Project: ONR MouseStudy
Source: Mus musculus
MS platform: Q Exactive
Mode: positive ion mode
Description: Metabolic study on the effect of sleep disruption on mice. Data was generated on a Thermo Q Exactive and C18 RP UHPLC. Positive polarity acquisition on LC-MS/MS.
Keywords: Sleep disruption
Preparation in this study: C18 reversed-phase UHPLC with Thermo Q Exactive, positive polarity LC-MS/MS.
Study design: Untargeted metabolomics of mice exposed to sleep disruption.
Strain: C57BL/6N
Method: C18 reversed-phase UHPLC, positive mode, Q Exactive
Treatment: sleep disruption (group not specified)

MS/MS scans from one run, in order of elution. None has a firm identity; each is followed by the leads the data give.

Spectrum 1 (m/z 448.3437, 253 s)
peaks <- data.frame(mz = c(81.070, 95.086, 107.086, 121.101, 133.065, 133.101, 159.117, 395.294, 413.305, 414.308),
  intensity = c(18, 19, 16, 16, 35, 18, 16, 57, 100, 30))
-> Precursor loses H2O + NH3 to 413.305. Tentatively CC(CCCC(C)C1CCC2C3C(O)CC4=CC(=O)CCC4(C)C3CCC12C)C(=O)O or a related isomer (C27H42O4, [M+NH4]+). Class: Steroids and steroid derivatives.
Ranked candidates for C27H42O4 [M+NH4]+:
0.27 CC(CCCC(C)C1CCC2C3C(O)CC4=CC(=O)CCC4(C)C3CCC12C)C(=O)O
0.73 other

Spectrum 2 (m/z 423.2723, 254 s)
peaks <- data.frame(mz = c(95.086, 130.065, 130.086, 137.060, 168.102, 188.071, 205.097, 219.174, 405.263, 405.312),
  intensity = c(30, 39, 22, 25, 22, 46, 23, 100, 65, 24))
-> Precursor loses H2O to 405.263. Small ions: 130.065 C9H8N+, 95.086 C7H11+. Formula: undetermined. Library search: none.

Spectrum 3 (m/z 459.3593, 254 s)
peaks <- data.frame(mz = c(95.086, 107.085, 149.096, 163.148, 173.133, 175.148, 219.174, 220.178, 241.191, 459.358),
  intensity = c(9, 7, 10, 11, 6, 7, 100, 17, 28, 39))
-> Small ions: 163.148 C12H19+, 107.085 C8H11+, 95.086 C7H11+. Ranked ion formulas (unconfirmed): C28H47N2O3+ (score 0.16, explains 100%). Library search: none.

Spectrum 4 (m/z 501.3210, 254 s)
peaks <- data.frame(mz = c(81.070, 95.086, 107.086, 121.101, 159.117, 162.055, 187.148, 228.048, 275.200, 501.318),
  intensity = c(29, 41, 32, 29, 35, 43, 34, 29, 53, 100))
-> Small ions: 159.117 C12H15+, 107.086 C8H11+, 95.086 C7H11+. Formula: undetermined. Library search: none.

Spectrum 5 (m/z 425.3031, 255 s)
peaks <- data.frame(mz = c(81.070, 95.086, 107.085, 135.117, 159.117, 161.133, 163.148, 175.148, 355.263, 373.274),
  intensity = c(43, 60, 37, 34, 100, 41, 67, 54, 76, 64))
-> Tentative composition C28H41O3+.
Ranked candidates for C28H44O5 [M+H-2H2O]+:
0.13 CC(CCC(=O)OCC=CCO)C1CCC2C3CC(=O)C4CC(O)CCC4(C)C3CCC12C
0.03 CC(CCC(=O)OCC#CCO)C1CCC2C3C(O)CC4CC(O)CCC4(C)C3CCC12C (in silico)
0.84 other

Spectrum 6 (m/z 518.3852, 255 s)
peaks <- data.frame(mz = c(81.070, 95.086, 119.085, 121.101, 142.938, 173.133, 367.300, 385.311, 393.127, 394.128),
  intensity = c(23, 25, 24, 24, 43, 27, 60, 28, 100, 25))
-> Small ions: 173.133 C13H17+, 119.085 C9H11+, 95.086 C7H11+. Formula: undetermined. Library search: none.

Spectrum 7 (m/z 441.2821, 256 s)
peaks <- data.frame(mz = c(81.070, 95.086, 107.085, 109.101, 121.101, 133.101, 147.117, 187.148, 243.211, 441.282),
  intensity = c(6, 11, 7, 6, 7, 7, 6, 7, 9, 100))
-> Tentative composition C24H41O7+. Another ion of the same compound would help confirm this.

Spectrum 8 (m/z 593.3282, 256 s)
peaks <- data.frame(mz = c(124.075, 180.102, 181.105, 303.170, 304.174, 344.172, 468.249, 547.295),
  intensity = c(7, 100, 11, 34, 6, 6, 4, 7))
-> Tentatively Urobilinogen, CCC1=C(C)C(Cc2[nH]c(Cc3[nH]c(CC4NC(=O)C(C)=C4CC)c(C)c3CCC(=O)O)c(CCC(=O)O)c2C)NC1=O (C33H44N4O6, [M+H]+).
Ranked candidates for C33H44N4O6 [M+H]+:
0.62 Urobilinogen, CCC1=C(C)C(Cc2[nH]c(Cc3[nH]c(CC4NC(=O)C(C)=C4CC)c(C)c3CCC(=O)O)c(CCC(=O)O)c2C)NC1=O
0.06 CCC1=C(C)C(Cc2[nH]c(Cc3[nH]c(CC4NC(=O)C(CC)=C4C)c(C)c3CCC(=O)O)c(CCC(=O)O)c2C)NC1=O
0.32 other

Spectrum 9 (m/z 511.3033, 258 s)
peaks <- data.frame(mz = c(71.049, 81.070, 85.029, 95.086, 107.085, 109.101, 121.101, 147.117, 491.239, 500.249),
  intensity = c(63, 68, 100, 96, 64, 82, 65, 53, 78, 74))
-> Tentative composition C28H47O6S+. This scan alone may not settle the call.

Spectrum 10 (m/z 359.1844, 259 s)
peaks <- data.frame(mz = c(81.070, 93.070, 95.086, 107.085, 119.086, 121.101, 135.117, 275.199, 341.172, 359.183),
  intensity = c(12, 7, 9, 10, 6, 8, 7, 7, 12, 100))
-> Tentative composition C19H28NaO5+.

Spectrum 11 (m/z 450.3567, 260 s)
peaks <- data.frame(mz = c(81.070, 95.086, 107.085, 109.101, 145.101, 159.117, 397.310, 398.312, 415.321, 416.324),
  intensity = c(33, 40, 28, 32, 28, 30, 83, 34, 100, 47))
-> Precursor loses H2O + NH3 to 415.321. C27H48NO4+; most likely C27H44O4 as [M+NH4]+. No structure assigned.

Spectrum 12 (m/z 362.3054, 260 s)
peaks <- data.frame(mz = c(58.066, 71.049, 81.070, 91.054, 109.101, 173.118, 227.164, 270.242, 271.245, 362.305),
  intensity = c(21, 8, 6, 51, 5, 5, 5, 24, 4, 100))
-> Tentative composition C23H40NO2+. This scan alone may not settle the call.

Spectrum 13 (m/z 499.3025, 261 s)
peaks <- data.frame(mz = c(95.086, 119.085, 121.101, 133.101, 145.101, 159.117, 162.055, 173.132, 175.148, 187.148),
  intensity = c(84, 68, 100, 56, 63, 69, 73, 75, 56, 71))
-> Small ions: 173.132 C13H17+, 159.117 C12H15+, 95.086 C7H11+. Ranked ion formulas (unconfirmed): C25H43N2O8+ (score 0.55, explains 100%). Top candidate: [M+H]+ of C25H42N2O8. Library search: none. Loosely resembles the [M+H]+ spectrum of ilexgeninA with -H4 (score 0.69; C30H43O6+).

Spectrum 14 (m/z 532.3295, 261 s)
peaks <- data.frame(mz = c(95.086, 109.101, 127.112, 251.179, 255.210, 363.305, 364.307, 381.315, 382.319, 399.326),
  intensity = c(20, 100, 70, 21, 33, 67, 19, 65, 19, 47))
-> Tentative composition C27H50NO7S+.

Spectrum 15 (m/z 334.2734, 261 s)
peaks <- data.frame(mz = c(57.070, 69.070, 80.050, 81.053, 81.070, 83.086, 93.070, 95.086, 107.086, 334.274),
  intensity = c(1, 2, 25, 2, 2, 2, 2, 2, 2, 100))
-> [M]+ of C21H36NO2; probably 16-pyridin-1-ium-1-ylhexadecanoic acid, O=C(O)CCCCCCCCCCCCCCC[n+]1ccccc1 or a near isomer.
Ranked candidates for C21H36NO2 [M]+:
0.70 16-pyridin-1-ium-1-ylhexadecanoic acid, O=C(O)CCCCCCCCCCCCCCC[n+]1ccccc1
0.30 other

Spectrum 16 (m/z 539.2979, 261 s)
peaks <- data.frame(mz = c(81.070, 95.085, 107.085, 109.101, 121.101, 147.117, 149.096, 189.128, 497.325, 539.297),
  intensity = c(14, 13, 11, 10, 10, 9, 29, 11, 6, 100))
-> Small ions: 107.085 C8H11+, 95.085 C7H11+, 81.070 C6H9+. Formula: undetermined. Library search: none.

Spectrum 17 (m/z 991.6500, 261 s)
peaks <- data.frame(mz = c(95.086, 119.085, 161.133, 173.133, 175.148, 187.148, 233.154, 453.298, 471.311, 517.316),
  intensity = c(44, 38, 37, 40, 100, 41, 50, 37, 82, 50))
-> Small ions: 173.133 C13H17+, 119.085 C9H11+, 95.086 C7H11+. Formula: undetermined. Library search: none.

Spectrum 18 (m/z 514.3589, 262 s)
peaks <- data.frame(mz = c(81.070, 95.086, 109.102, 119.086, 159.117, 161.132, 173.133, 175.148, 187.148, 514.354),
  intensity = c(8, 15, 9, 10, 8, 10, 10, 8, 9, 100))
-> Small ions: 173.133 C13H17+, 119.086 C9H11+, 95.086 C7H11+. Ranked ion formulas (unconfirmed): C24H52NO10+ (score 0.11, explains 100%). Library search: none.

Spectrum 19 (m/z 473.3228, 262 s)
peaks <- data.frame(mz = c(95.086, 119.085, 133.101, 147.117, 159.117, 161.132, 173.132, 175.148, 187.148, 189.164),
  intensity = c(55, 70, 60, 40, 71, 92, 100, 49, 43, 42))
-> C29H45O5+; most likely C29H44O5 as [M+H]+. No structure assigned. This scan alone may not settle the call.

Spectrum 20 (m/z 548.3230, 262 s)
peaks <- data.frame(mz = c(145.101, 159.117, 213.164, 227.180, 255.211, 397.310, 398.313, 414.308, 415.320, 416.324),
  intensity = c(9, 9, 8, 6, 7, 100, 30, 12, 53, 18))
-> C27H50NO8S+; most likely C27H46O8S as [M+NH4]+. No structure assigned.

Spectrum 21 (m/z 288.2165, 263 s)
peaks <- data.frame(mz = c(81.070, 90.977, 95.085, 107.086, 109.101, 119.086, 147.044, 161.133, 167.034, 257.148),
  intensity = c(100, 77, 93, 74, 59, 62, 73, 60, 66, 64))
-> Tentative composition C15H30NO4+.

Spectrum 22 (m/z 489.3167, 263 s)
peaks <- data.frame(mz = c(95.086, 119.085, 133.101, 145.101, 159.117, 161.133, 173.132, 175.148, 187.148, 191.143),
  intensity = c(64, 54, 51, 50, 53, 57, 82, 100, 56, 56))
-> Tentative composition C29H45O6+. This scan alone may not settle the call.
Ranked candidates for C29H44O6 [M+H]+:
0.11 CC1(C)CCC2(C(=O)O)CCC3=C(CCC4C3(C)CCC3C4(C)CC(O)C(O)C3(C)C(=O)O)C2C1
0.89 other

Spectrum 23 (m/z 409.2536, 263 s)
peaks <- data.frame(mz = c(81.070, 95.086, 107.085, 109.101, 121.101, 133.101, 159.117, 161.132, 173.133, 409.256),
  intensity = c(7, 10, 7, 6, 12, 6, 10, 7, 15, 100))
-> Small ions: 173.133 C13H17+, 159.117 C12H15+, 95.086 C7H11+. Ranked ion formulas (unconfirmed): C18H37N2O8+ (score 0.14, explains 96%). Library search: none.

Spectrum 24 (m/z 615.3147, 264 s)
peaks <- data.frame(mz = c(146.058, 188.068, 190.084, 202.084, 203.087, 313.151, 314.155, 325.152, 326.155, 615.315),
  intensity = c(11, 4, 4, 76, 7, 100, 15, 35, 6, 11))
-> [M+Na]+ of C33H44N4O6, probably Urobilinogen, CCC1=C(C)C(Cc2[nH]c(Cc3[nH]c(CC4NC(=O)C(C)=C4CC)c(C)c3CCC(=O)O)c(CCC(=O)O)c2C)NC1=O. Class: Tetrapyrroles and derivatives.
Ranked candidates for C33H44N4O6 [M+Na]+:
0.73 Urobilinogen, CCC1=C(C)C(Cc2[nH]c(Cc3[nH]c(CC4NC(=O)C(C)=C4CC)c(C)c3CCC(=O)O)c(CCC(=O)O)c2C)NC1=O
0.08 CCC1=C(C)C(Cc2[nH]c(Cc3[nH]c(CC4NC(=O)C(CC)=C4C)c(C)c3CCC(=O)O)c(CCC(=O)O)c2C)NC1=O
0.19 other

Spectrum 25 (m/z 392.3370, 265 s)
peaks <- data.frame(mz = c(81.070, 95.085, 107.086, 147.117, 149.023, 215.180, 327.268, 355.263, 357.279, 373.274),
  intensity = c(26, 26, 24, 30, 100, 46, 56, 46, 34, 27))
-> Small ions: 147.117 C11H15+, 95.085 C7H11+, 81.070 C6H9+. Formula: undetermined. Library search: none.

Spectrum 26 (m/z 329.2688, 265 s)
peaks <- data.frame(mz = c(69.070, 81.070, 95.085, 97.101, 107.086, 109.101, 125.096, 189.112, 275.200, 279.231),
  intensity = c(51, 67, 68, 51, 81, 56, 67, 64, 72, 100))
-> C19H37O4+; most likely C19H36O4 as [M+H]+. No structure assigned.

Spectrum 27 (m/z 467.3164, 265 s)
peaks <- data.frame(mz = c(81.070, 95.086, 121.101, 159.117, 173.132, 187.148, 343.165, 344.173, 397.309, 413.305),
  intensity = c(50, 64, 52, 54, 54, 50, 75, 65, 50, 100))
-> Tentative composition C30H43O4+.

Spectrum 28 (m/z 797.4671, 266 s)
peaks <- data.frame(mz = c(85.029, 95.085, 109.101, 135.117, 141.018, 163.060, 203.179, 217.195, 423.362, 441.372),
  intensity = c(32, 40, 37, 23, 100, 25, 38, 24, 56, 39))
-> Tentatively Soyasaponin III, CC1(C)CC(O)C2(C)CCC3(C)C(=CCC4C5(C)CCC(OC6OC(C(=O)O)C(O)C(O)C6OC6OC(CO)C(O)C(O)C6O)C(C)(CO)C5CCC43C)C2C1 or a related isomer (C42H68O14, [M+H]+).
Ranked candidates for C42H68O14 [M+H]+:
0.29 Soyasaponin III, CC1(C)CC(O)C2(C)CCC3(C)C(=CCC4C5(C)CCC(OC6OC(C(=O)O)C(O)C(O)C6OC6OC(CO)C(O)C(O)C6O)C(C)(CO)C5CCC43C)C2C1
0.71 other

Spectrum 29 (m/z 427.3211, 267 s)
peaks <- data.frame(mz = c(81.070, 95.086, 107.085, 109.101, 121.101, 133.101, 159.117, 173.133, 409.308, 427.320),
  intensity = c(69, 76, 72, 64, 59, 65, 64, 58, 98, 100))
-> Small ions: 107.085 C8H11+, 95.086 C7H11+, 81.070 C6H9+. Formula: undetermined. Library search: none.

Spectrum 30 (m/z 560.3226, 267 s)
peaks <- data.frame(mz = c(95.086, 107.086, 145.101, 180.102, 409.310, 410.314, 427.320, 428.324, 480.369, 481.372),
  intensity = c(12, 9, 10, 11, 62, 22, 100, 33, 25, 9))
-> Precursor loses SO3 to 480.369. Tentative composition C28H50NO8S+.
